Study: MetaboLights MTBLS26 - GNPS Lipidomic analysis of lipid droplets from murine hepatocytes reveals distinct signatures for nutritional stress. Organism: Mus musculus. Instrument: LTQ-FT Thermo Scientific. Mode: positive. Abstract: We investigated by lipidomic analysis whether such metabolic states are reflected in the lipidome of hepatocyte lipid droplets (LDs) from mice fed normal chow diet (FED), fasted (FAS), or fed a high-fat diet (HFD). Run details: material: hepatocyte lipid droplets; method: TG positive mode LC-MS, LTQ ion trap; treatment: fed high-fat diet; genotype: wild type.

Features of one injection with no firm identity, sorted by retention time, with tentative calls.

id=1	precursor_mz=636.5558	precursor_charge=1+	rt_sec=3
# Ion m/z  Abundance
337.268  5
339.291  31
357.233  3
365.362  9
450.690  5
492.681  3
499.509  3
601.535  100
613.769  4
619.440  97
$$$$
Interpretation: Tentative composition C39H74NO5+. Some main peaks are unassigned, so the spectrum may be mixed.

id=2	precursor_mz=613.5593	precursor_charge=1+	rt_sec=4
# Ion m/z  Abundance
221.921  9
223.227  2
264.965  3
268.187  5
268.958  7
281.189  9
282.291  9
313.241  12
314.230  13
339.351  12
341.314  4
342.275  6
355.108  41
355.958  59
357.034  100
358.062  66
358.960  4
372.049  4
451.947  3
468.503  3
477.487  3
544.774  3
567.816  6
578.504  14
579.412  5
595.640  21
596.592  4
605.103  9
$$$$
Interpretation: Tentative composition C37H74NO5+. What was isolated is the M+1 isotope of that ion.

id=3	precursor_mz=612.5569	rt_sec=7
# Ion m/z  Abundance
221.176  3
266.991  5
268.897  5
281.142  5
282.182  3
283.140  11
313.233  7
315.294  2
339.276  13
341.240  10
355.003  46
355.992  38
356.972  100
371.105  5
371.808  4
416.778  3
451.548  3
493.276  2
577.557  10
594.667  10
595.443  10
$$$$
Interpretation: Tentative composition C37H74NO5+. This scan alone may not settle the call. Some main peaks are unassigned, so the spectrum may be mixed.

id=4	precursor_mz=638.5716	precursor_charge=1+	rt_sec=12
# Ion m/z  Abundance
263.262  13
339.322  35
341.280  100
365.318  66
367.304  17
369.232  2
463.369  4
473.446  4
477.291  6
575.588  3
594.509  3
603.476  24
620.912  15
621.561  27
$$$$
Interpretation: Tentative composition C39H76NO5+. This scan alone may not settle the call. Some main peaks are unassigned, so the spectrum may be mixed.

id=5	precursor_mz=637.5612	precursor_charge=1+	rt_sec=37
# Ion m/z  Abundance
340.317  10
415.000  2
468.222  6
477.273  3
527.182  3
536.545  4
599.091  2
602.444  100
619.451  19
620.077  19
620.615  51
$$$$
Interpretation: Tentative composition C39H74NO5+. What was isolated is the M+1 isotope of that ion.

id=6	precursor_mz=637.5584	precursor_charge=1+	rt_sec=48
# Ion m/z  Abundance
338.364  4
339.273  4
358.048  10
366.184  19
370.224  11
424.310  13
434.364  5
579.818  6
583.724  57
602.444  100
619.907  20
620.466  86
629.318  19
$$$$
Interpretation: Tentative composition C39H74NO5+. What was isolated is the M+1 isotope of that ion.

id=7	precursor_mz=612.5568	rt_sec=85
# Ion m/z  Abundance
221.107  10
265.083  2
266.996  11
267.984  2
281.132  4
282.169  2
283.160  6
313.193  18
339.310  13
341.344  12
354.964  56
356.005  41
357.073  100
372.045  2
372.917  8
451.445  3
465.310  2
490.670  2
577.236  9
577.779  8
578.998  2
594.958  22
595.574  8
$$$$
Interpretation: Tentative composition C37H74NO5+. Some main peaks are unassigned, so the spectrum may be mixed.

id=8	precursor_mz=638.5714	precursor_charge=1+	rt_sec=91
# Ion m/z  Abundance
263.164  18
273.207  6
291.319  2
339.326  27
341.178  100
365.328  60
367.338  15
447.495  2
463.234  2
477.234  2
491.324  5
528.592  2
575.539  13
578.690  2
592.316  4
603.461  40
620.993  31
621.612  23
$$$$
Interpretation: Tentative composition C39H76NO5+. This scan alone may not settle the call.
